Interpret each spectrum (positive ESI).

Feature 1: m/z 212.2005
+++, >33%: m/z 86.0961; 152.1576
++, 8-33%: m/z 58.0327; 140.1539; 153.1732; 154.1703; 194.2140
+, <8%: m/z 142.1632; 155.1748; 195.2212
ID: Best ion formula, uncertain: C13H26NO+. Much of the strong signal is not assigned to this ion. Retention time: 1481 s.

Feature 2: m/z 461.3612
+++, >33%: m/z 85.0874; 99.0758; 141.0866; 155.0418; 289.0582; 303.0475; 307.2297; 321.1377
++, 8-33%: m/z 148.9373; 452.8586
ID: Composition C29H49O4+; not identified further. This scan alone may not settle the call. Much of the strong signal is not assigned to this ion. Retention time: 1493 s.

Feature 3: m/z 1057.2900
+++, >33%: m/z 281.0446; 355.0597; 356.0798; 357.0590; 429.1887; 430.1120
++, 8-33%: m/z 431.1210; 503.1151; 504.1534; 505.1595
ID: Reads as siloxane background ion. This scan alone may not settle the call. Confidence 0.93. Retention time: 1501 s.

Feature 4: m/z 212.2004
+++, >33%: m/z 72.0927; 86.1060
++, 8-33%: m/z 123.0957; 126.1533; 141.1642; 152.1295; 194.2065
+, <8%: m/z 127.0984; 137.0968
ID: Best ion formula, uncertain: C13H26NO+. Confidence 0.68. Retention time: 1506 s.
Annotated peaks: 141.1642: C10H21+ loss of C3H5NO

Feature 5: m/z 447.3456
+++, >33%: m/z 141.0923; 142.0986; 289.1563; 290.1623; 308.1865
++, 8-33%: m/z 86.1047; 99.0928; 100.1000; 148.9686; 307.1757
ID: Best ion formula, uncertain: C28H47O4+. This scan alone may not settle the call. Much of the strong signal is not assigned to this ion. Retention time: 1514 s.

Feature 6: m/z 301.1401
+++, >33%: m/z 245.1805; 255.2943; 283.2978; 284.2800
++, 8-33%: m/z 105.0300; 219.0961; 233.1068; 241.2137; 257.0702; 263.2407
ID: Composition C16H22NaO4+; not identified further. Another ion of the same compound would help confirm this. Retention time: 1515 s.

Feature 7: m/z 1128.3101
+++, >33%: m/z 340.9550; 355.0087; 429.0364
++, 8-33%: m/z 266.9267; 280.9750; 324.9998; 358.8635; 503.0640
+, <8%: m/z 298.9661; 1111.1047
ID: Reads as siloxane background ion. This scan alone may not settle the call. Confidence 0.93. Retention time: 1524 s.

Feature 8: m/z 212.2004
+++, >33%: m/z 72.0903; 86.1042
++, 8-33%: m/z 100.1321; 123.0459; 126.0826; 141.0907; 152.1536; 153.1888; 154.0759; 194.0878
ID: Best ion formula, uncertain: C13H26NO+. This scan alone may not settle the call. Much of the strong signal is not assigned to this ion. Retention time: 1529 s.

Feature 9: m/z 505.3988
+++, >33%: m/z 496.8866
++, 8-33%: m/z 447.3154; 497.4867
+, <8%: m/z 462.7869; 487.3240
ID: Best ion formula, uncertain: C30H53N2O4+. This scan alone may not settle the call. Much of the strong signal is not assigned to this ion. Retention time: 1531 s.

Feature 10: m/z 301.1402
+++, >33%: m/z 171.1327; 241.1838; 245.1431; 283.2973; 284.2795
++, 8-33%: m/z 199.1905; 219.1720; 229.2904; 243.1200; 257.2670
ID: Best ion formula, uncertain: C16H22NaO4+. This scan alone may not settle the call. Retention time: 1564 s.

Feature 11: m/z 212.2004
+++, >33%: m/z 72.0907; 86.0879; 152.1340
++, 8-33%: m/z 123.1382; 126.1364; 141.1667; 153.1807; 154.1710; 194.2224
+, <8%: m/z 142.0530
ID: Best ion formula, uncertain: C13H26NO+. This scan alone may not settle the call. Much of the strong signal is not assigned to this ion. Retention time: 1565 s.

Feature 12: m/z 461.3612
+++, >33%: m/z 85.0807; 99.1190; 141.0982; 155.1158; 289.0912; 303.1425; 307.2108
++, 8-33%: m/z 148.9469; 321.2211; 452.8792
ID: Best ion formula, uncertain: C29H49O4+. This scan alone may not settle the call. Much of the strong signal is not assigned to this ion. Retention time: 1568 s.

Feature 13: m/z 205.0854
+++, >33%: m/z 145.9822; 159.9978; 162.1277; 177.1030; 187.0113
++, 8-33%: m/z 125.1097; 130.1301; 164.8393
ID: Best ion formula, uncertain: C12H13O3+. This scan alone may not settle the call. Retention time: 1614 s.

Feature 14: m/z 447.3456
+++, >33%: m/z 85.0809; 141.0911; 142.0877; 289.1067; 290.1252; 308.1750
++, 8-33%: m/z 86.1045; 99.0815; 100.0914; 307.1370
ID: Best ion formula, uncertain: C28H47O4+. Much of the strong signal is not assigned to this ion. Retention time: 1621 s.

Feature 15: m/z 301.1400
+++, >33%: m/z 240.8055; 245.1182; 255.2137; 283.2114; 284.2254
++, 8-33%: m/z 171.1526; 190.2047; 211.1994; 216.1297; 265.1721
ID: Composition C16H22NaO4+; not identified further. Another ion of the same compound would help confirm this. Retention time: 1623 s.

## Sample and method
Instrument: LTQ Velos ETD
Sample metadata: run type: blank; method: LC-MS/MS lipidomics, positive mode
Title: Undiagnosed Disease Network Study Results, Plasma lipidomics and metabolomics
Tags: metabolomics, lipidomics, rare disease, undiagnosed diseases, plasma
